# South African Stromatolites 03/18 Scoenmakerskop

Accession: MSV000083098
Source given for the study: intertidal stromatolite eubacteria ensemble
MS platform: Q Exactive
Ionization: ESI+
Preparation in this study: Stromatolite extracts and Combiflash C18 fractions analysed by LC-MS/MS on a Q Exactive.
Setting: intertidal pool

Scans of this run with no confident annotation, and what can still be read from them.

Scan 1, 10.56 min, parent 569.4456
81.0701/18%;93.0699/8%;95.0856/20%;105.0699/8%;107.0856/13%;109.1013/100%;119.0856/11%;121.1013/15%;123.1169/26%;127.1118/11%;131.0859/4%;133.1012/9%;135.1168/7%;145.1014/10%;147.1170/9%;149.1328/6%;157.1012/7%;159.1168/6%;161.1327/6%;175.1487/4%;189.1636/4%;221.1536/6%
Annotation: Low-mass fragments fit 161.1327 C12H17+, 159.1168 C12H15+, 157.1012 C12H13+, 149.1328 C11H17+, 147.1170 C11H15+, 145.1014 C11H13+, 135.1168 C10H15+, 133.1012 C10H13+, 127.1118 C8H15O+, 123.1169 C9H15+, 121.1013 C9H13+, 119.0856 C9H11+, 109.1013 C8H13+, 107.0856 C8H11+, 105.0699 C8H9+, 95.0856 C7H11+, 93.0699 C7H9+, 81.0701 C6H9+. Tentative formulas, best first: C32H62N2O4P+, score 0.25. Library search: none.

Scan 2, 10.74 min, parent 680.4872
81.0700/12% <C6H9+>;85.0650/6% <C5H9O+>;93.0700/13% <C7H9+>;95.0856/12% <C7H11+>;105.0697/7% <C8H9+>;107.0856/10% <C8H11+>;109.1013/10% <C8H13+>;119.0857/9% <C9H11+>;121.1012/6% <C9H13+>;123.1168/5% <C9H15+>;133.1010/8% <C10H13+>;135.1167/6% <C10H15+>;145.1013/6% <C11H13+>;147.1168/6% <C11H15+>;149.1324/5% <C11H17+>;151.0753/6% <C9H11O2+>;159.1169/11% <C12H15+>;173.1331/6% <C13H17+>;187.1479/6% <C14H19+>;197.0809/100% <C10H13O4+>;231.1021/5% <C14H15O3+>;237.1118/6% <C13H17O4+>
Annotation: Ion formula probably C42H66NO6+.

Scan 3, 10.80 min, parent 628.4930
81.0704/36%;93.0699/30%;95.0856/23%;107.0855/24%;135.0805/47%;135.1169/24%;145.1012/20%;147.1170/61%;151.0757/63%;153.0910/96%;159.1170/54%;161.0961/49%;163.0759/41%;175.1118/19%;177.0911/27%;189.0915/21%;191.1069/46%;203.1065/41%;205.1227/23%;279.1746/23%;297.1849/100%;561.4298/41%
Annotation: Tentative formulas, best first: C39H66NO5+, score 0.51. Top candidate: [M+NH4]+ of C39H62O5. Assuming C39H66NO5+: fragment formulas: 561.4298 C38H57O3+, 297.1849 C20H25O2+, 279.1746 C20H23O+, 205.1227 C13H17O2+, 203.1065 C13H15O2+, 191.1069 C12H15O2+, 189.0915 C12H13O2+, 177.0911 C11H13O2+, 175.1118 C12H15O+, 163.0759 C10H11O2+, 161.0961 C11H13O+, 159.1170 C12H15+, 153.0910 C9H13O2+, 151.0757 C9H11O2+, 147.1170 C11H15+, 145.1012 C11H13+, 135.1169 C10H15+, 135.0805 C9H11O+, 107.0855 C8H11+, 95.0856 C7H11+, 93.0699 C7H9+, 81.0704 C6H9+. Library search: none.

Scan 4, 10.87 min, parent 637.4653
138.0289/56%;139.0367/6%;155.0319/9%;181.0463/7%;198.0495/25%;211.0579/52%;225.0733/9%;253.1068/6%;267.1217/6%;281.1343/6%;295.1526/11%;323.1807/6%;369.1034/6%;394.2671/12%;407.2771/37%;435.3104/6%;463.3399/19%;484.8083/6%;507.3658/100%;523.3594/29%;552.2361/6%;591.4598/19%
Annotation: Precursor loses CH2O2 to 591.4598. Formula: undetermined. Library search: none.

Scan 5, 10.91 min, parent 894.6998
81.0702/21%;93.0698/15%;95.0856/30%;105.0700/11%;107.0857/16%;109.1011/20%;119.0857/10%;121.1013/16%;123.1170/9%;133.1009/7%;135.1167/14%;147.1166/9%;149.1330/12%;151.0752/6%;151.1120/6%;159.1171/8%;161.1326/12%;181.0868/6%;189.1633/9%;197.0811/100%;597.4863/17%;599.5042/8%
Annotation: Low-mass fragments fit 161.1326 C12H17+, 159.1171 C12H15+, 151.1120 C10H15O+, 149.1330 C11H17+, 147.1166 C11H15+, 135.1167 C10H15+, 133.1009 C10H13+, 123.1170 C9H15+, 121.1013 C9H13+, 119.0857 C9H11+, 109.1011 C8H13+, 107.0857 C8H11+, 105.0700 C8H9+, 95.0856 C7H11+, 93.0698 C7H9+, 81.0702 C6H9+. Formula: undetermined. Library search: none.

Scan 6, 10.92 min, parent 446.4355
81.0703/19% <C6H9+>;83.0858/37% <C6H11+>;91.0546/7% <C7H7+>;93.0699/5% <C7H9+>;95.0855/23% <C7H11+>;97.1011/24% <C7H13+>;107.0855/5% <C8H11+>;109.1011/11% <C8H13+>;111.1168/7% <C8H15+>;119.0854/7% <C9H11+>;121.1016/8% <C9H13+>;123.1168/7% <C9H15+>;133.1016/11% <C10H13+>;135.1168/7% <C10H15+>;161.1324/7% <C12H17+>;212.2380/69% <C14H30N+>;217.1955/9% <C16H25+>;234.9199/5%;252.2325/15% <C16H30NO+>;264.2333/7% <C17H30NO+>;294.2794/6% <C19H36NO+>;446.4362/100% <C30H56NO+ (precursor)>
Annotation: Ion formula probably C30H56NO+.

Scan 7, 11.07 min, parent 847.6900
79.0545/5% <C6H7+>;81.0702/6% <C6H9+>;83.0857/4% <C6H11+>;93.0699/6% <C7H9+>;95.0856/10% <C7H11+>;107.0852/4% <C8H11+>;109.1015/6% <C8H13+>;121.1015/7% <C9H13+>;135.1171/5% <C10H15+>;173.9152/3%;198.0401/2% <C8H8NO5+>;207.9669/3%;313.7096/3%;495.2670/4%;567.2892/4%;568.2977/10%;569.3014/8%;569.4549/7%;571.4719/3%;593.4529/13% <C32H66O7P+>;753.9679/3%;847.6873/100% <C47H96N2O8P+ (precursor)>
Annotation: Likely formula C47H92NO8P ([M+NH4]+, ion C47H96N2O8P+).

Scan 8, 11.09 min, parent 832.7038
81.0702/16% <C6H9+>;83.0858/8% <C6H11+>;85.1014/7% <C6H13+>;91.9041/4%;93.0702/7% <C7H9+>;95.0857/15% <C7H11+>;97.1013/6% <C7H13+>;109.1013/9% <C8H13+>;113.0963/9% <C7H13O+>;121.1013/14% <C9H13+>;123.1169/8% <C9H15+>;135.1171/10% <C10H15+>;141.1275/29% <C9H17O+>;149.1331/5% <C11H17+>;155.1069/73% <C9H15O2+>;223.2060/29% <C15H27O+>;237.2212/5% <C16H29O+>;251.2009/8% <C16H27O2+>;269.2116/9% <C16H29O3+>;311.2591/18% <C19H35O3+>;547.4729/30% <C35H63O4+>;561.4521/100% <C35H61O5+>
Annotation: Ion formula probably C51H94NO7+.

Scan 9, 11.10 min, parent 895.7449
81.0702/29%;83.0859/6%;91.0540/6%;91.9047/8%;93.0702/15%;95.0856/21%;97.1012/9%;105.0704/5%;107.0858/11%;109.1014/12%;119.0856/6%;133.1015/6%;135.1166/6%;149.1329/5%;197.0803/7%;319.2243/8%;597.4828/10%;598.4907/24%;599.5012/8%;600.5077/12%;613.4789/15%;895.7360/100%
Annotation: Low-mass fragments fit 149.1329 C11H17+, 135.1166 C10H15+, 133.1015 C10H13+, 119.0856 C9H11+, 109.1014 C8H13+, 107.0858 C8H11+, 105.0704 C8H9+, 97.1012 C7H13+, 95.0856 C7H11+, 93.0702 C7H9+, 91.0540 C7H7+, 83.0859 C6H11+, 81.0702 C6H9+. Commonly read as 91.0540 (benzyl or tropylium), though other structures fit. Formula: undetermined. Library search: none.

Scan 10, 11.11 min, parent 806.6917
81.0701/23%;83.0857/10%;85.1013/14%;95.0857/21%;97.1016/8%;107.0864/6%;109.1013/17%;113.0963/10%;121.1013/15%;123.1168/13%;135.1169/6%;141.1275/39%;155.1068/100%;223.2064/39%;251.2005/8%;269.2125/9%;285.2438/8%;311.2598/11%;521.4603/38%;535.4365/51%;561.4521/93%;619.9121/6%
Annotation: Low-mass fragments fit 155.1068 C9H15O2+, 141.1275 C9H17O+, 135.1169 C10H15+, 123.1168 C9H15+, 121.1013 C9H13+, 113.0963 C7H13O+, 109.1013 C8H13+, 97.1016 C7H13+, 95.0857 C7H11+, 85.1013 C6H13+, 83.0857 C6H11+, 81.0701 C6H9+. Formula: undetermined. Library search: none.

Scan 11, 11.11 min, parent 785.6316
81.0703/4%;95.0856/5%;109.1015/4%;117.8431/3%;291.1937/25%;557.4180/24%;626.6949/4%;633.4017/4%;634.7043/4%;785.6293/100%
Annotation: Low-mass fragments fit 109.1015 C8H13+, 95.0856 C7H11+, 81.0703 C6H9+. Formula: undetermined. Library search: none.

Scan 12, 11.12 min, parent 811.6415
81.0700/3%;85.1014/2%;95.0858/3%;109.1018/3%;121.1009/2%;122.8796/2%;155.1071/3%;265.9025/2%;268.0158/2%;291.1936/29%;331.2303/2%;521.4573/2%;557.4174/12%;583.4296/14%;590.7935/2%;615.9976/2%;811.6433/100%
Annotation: Low-mass fragments fit 155.1071 C9H15O2+, 121.1009 C9H13+, 109.1018 C8H13+, 95.0858 C7H11+, 85.1014 C6H13+, 81.0700 C6H9+. Formula: undetermined. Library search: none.

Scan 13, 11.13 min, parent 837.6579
79.0546/1% <C6H7+>;81.0703/4% <C6H9+>;83.0859/2% <C6H11+>;91.9044/1%;95.0856/3% <C7H11+>;97.1015/1% <C7H13+>;109.1014/1%;121.1013/2% <C9H13+>;123.1171/1%;135.1168/2% <C10H15+>;141.1272/1%;155.1071/3% <C9H15O2+>;223.2056/2% <C15H27O+>;237.2219/1% <C16H29O+>;291.1935/31% <C16H28NaO3+>;331.2259/2%;403.8823/1%;547.4769/2%;552.2632/1%;569.4554/1%;583.4337/29% <C35H60NaO5+>;837.6588/100% <C51H90NaO7+ (precursor)>
Annotation: Ion formula probably C51H90NaO7+.

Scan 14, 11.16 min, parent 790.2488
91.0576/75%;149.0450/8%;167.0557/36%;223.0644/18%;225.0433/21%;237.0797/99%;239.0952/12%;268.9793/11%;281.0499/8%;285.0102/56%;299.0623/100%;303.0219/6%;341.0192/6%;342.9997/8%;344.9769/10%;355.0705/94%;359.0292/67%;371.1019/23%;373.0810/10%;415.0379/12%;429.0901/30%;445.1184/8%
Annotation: Reads as siloxane background ion.

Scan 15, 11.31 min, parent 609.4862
81.0699/10% <C6H9+>;93.0701/8% <C7H9+>;95.0857/16% <C7H11+>;105.0700/16% <C8H9+>;107.0857/7% <C8H11+>;109.1012/11% <C8H13+>;121.1011/14% <C9H13+>;123.1168/7% <C9H15+>;135.0805/32% <C9H11O+>;139.0756/9% <C8H11O2+>;147.1165/11% <C11H15+>;151.0757/64% <C9H11O2+>;153.0913/100% <C9H13O2+>;161.1329/12% <C12H17+>;177.0922/11%;191.1070/50% <C12H15O2+>;203.1065/10% <C13H15O2+>;205.1220/11% <C13H17O2+>;265.2526/10% <C18H33O+>;331.1895/27%;429.5148/6%;457.3706/20%
Annotation: Ion formula probably C40H65O4+. Another ion of the same compound would help confirm this.
